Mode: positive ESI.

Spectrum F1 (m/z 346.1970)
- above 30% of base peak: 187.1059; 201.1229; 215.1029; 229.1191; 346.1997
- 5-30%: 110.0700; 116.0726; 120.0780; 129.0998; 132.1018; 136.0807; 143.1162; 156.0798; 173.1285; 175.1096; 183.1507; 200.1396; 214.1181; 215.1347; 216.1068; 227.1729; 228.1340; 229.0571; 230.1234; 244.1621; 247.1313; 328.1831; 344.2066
C15H28N3O6+; most likely C15H27N3O6 as [M+H]+. No structure assigned. This scan alone may not settle the call. It comes off at 135 s.
Structure candidates for C15H27N3O6 [M+H]+, most likely first: 0.06 Val-Asp-Leu, CC(C)CC(NC(=O)C(CC(=O)O)NC(=O)C(N)C(C)C)C(=O)O | 0.05 Leu-Asp-Val, CC(C)CC(N)C(=O)NC(CC(=O)O)C(=O)NC(C(=O)O)C(C)C | 0.04 Val-Asp-Ile, CCC(C)C(NC(=O)C(CC(=O)O)NC(=O)C(N)C(C)C)C(=O)O | 0.85 something else
Fragment ions: 346.1997 = C15H28N3O6+ precursor | 328.1831 = C15H26N3O5+ | 229.1191 = C10H17N2O4+ | 228.1340 = C10H18N3O3+ | 227.1729 = C12H23N2O2+ | 215.1029 = C9H15N2O4+ | 214.1181 = C9H16N3O3+ | 201.1229 = C9H17N2O3+ | 200.1396 = C9H18N3O2+ | 187.1059 = C8H15N2O3+ | 183.1507 = C10H19N2O+ | 173.1285 = C8H17N2O2+ | 156.0798 = C11H10N+ | 143.1162 = C7H15N2O+ | 132.1018 = C6H14NO2+ | 110.0700 = C5H8N3+

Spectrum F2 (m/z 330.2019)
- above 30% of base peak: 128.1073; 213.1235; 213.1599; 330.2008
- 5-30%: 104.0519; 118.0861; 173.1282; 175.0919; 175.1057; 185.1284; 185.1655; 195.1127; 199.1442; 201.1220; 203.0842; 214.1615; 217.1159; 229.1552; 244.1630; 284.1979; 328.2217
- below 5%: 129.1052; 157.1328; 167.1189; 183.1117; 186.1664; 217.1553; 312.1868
Tentative composition C15H28N3O5+. It comes off at 144 s.
Fragment ions: 330.2008 = C15H28N3O5+ precursor | 284.1979 = C14H26N3O3+ | 244.1630 = C11H22N3O3+ | 229.1552 = C11H21N2O3+ | 217.1553 = C10H21N2O3+ | 217.1159 = C9H17N2O4+ | 213.1599 = C11H21N2O2+ | 213.1235 = C10H17N2O3+ | 201.1220 = C9H17N2O3+ | 199.1442 = C10H19N2O2+ | 195.1127 = C10H15N2O2+ | 185.1655 = C10H21N2O+ | 185.1284 = C9H17N2O2+ | 183.1117 = C9H15N2O2+ | 175.1057 = C7H15N2O3+ | 173.1282 = C8H17N2O2+ | 167.1189 = C9H15N2O+ | 157.1328 = C8H17N2O+ | 128.1073 = C7H14NO+ | 118.0861 = C5H12NO2+

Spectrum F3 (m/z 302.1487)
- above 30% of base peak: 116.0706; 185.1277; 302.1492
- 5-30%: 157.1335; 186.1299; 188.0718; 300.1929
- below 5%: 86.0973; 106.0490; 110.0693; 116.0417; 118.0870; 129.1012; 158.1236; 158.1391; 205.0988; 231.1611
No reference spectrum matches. Ranked ion formulas (unconfirmed): C16H20N3O3+, score 0.72. The first would be C16H19N3O3 as [M+H]+. Under C16H20N3O3+: main product ions: 205.0988 C11H13N2O2+, 188.0718 C11H10NO2+, 129.1012 C6H13N2O+, 118.0870 C5H12NO2+, 116.0706 C5H10NO2+, 110.0693 C5H8N3+, 106.0490 C3H8NO3+, 86.0973 C5H12N+. It comes off at 119 s.

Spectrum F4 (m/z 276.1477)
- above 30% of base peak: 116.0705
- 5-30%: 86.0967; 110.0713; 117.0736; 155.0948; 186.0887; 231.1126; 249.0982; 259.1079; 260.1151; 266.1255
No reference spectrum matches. Formula: undetermined. Low-mass fragments fit 116.0705 C5H10NO2+, 86.0967 C5H12N+. It comes off at 111 s.

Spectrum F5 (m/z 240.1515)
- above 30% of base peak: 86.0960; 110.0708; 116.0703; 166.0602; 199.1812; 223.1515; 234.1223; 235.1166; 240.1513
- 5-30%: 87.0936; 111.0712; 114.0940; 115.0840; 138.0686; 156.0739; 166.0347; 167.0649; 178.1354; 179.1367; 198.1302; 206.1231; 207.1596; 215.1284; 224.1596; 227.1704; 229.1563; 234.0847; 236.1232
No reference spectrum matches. Formula: undetermined. Low-mass fragments fit 86.0960 C5H12N+. It comes off at 122 s.

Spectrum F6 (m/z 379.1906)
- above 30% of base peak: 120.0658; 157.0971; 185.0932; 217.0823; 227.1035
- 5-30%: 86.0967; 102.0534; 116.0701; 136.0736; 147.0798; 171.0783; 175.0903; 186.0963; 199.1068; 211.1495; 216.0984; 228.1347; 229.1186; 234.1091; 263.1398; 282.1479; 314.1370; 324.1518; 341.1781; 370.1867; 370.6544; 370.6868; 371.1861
Tentative composition C16H28N4NaO5+. Another ion of the same compound would help confirm this. It comes off at 132 s.
Fragment ions: 263.1398 = C14H19N2O3+ | 147.0798 = C10H11O+ | 120.0658 = C4H10NO3+ | 116.0701 = C5H10NO2+ | 86.0967 = C5H12N+

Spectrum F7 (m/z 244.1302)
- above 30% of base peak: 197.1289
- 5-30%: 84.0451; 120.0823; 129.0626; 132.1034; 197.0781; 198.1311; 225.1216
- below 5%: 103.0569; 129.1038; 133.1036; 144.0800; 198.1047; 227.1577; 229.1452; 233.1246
Tentative composition C10H18N3O4+. This scan alone may not settle the call. It comes off at 136 s.

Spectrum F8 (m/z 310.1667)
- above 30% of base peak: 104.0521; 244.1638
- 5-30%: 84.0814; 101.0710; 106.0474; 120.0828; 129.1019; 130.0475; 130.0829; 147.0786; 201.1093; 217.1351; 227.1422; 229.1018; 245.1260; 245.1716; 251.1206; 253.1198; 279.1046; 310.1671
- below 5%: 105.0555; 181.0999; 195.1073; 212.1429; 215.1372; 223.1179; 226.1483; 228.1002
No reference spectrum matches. Formula: undetermined. Low-mass fragments fit 101.0710 C4H9N2O+, 84.0814 C5H10N+. It comes off at 143 s.

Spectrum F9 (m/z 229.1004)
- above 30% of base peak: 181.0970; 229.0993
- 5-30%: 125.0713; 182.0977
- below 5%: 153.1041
Tentatively cyclo(methionylpropyl), CSCCC1NC(=O)C2CCCN2C1=O or a related isomer (C10H16N2O2S, [M+H]+). It comes off at 126 s.
Structure candidates for C10H16N2O2S [M+H]+, most likely first: 0.59 cyclo(methionylpropyl), CSCCC1NC(=O)C2CCCN2C1=O | 0.41 something else
Fragment ions: 229.0993 = C10H17N2O2S+ precursor | 181.0970 = C9H13N2O2+ | 125.0713 = C6H9N2O+

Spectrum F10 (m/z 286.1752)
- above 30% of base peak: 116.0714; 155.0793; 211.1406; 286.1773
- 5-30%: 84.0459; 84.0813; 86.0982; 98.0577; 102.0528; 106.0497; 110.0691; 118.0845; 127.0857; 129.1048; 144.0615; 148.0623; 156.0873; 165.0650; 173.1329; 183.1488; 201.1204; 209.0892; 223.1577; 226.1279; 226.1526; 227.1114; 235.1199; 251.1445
The ion is C13H24N3O4+. This scan alone may not settle the call. It comes off at 106 s.

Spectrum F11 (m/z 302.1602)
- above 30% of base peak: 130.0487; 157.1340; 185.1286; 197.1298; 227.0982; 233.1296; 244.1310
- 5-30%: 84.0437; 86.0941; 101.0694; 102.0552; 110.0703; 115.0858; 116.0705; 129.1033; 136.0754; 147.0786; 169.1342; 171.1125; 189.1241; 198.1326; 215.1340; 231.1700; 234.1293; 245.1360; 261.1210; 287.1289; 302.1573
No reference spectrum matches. Ranked ion formulas (unconfirmed): C15H20N5O2+, score 0.43. Low-mass fragments fit 116.0705 C5H10NO2+, 115.0858 C5H11N2O+, 102.0552 C4H8NO2+, 101.0694 C4H9N2O+. It comes off at 130 s.

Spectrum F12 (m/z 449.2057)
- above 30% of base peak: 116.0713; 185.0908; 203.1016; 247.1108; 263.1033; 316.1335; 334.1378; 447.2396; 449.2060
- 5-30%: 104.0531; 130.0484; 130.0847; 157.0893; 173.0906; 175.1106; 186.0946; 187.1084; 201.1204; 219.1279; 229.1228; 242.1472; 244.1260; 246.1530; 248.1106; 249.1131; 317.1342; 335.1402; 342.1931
Tentatively CSCCC(NC(=O)C(NC(=O)C(N)C(C)O)C(C)O)C(=O)N1CCCC1C(=O)O or a related isomer (C18H32N4O7S, [M+H]+). Class: Carboxylic acids and derivatives. It comes off at 106 s.
Structure candidates for C18H32N4O7S [M+H]+, most likely first: 0.38 CSCCC(NC(=O)C(NC(=O)C(N)C(C)O)C(C)O)C(=O)N1CCCC1C(=O)O | 0.62 something else
Fragment ions: 449.2060 = C18H33N4O7S+ precursor | 334.1378 = C16H20N3O5+ | 316.1335 = C13H22N3O4S+ | 263.1033 = C10H19N2O4S+ | 248.1106 = C10H18NO6+ | 247.1108 = C10H19N2O3S+ | 246.1530 = C12H24NO2S+ | 244.1260 = C10H18N3O4+ | 242.1472 = C11H20N3O3+ | 219.1279 = C8H19N4OS+ | 203.1016 = C8H15N2O4+ | 187.1084 = C8H15N2O3+ | 185.0908 = C8H13N2O3+ | 175.1106 = C12H15O+ | 173.0906 = C7H13N2O3+ | 116.0713 = C5H10NO2+ | 104.0531 = C4H10NS+

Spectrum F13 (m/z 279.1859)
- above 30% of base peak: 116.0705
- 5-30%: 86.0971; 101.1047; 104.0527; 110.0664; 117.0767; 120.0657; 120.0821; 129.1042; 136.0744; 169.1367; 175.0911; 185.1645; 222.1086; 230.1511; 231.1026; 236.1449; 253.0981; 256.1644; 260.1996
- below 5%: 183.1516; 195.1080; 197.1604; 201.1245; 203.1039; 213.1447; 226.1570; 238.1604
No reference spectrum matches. Formula: undetermined. Low-mass fragments fit 116.0705 C5H10NO2+, 86.0971 C5H12N+. It comes off at 127 s.

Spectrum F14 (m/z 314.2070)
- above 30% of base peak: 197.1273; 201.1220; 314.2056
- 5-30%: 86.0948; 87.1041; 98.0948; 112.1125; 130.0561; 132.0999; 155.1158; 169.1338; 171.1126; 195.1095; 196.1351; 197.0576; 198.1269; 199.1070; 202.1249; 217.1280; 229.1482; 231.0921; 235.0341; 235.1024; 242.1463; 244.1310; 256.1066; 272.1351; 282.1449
Tentative composition C15H28N3O4+. Class: Carboxylic acids and derivatives. This scan alone may not settle the call. It comes off at 137 s.
Fragment ions: 314.2056 = C15H28N3O4+ precursor | 244.1310 = C10H18N3O4+ | 201.1220 = C9H17N2O3+ | 199.1070 = C9H15N2O3+ | 198.1269 = C14H16N+ | 197.1273 = C10H17N2O2+ | 196.1351 = C11H18NO2+ | 171.1126 = C8H15N2O2+ | 169.1338 = C9H17N2O+ | 155.1158 = C8H15N2O+ | 132.0999 = C6H14NO2+ | 112.1125 = C7H14N+ | 98.0948 = C6H12N+ | 86.0948 = C5H12N+

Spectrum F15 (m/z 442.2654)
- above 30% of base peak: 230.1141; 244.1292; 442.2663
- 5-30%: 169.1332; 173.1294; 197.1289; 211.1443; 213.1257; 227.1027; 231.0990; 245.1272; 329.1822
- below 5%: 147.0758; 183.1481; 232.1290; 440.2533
Tentative composition C20H36N5O6+. It comes off at 107 s.
Fragment ions: 442.2663 = C20H36N5O6+ precursor | 244.1292 = C10H18N3O4+ | 232.1290 = C9H18N3O4+ | 230.1141 = C9H16N3O4+ | 227.1027 = C10H15N2O4+ | 211.1443 = C11H19N2O2+ | 197.1289 = C10H17N2O2+ | 183.1481 = C10H19N2O+ | 173.1294 = C8H17N2O2+ | 169.1332 = C9H17N2O+ | 147.0758 = C5H11N2O3+

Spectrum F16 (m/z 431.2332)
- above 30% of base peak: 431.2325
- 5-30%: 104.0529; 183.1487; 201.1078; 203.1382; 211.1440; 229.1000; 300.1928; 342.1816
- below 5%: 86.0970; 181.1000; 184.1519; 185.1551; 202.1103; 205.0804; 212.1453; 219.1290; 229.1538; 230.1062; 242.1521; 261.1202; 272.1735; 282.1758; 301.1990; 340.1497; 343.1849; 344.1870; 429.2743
C19H35N4O5S+; most likely C19H34N4O5S as [M+H]+. No structure assigned. Class: Polypeptides. This scan alone may not settle the call. It comes off at 137 s.
Fragment ions: 431.2325 = C19H35N4O5S+ precursor | 342.1816 = C16H28N3O3S+ | 300.1928 = C14H26N3O4+ | 272.1735 = C16H22N3O+ | 261.1202 = C9H17N4O5+ | 229.1538 = C11H21N2O3+ | 211.1440 = C11H19N2O2+ | 203.1382 = C9H19N2O3+ | 183.1487 = C10H19N2O+ | 104.0529 = C4H10NS+ | 86.0970 = C5H12N+

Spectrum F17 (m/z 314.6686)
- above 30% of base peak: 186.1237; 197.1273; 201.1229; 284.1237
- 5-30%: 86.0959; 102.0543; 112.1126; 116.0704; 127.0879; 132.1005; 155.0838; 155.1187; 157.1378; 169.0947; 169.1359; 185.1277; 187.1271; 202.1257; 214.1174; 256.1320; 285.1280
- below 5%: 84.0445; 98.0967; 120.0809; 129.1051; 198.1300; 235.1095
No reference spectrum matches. Formula: undetermined. Low-mass fragments fit 112.1126 C7H14N+, 102.0543 C4H8NO2+, 86.0959 C5H12N+. It comes off at 146 s.

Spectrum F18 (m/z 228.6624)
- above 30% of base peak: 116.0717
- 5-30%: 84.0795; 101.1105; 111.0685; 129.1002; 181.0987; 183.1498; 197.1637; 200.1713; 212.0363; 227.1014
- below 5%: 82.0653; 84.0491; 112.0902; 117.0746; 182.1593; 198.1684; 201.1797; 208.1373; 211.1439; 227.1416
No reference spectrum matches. Formula: undetermined. It comes off at 115 s.

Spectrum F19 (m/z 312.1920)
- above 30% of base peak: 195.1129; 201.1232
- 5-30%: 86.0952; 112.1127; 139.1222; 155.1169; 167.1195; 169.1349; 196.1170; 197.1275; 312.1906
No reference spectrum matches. Ranked ion formulas (unconfirmed): C15H26N3O4+, score 0.27. Low-mass fragments fit 167.1195 C9H15N2O+, 112.1127 C7H14N+, 86.0952 C5H12N+. It comes off at 136 s.

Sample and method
Source: Staphylococcus saprophyticus
Instrument: maXis
Preparation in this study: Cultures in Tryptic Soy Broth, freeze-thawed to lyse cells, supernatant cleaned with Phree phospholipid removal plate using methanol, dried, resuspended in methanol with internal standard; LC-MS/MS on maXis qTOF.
Material: bacterial culture supernatant extract
Setting: healthy human skin isolate
Extract: methanol
Medium: Tryptic Soy Broth
Project: Staphylococcus healthy skin isolates
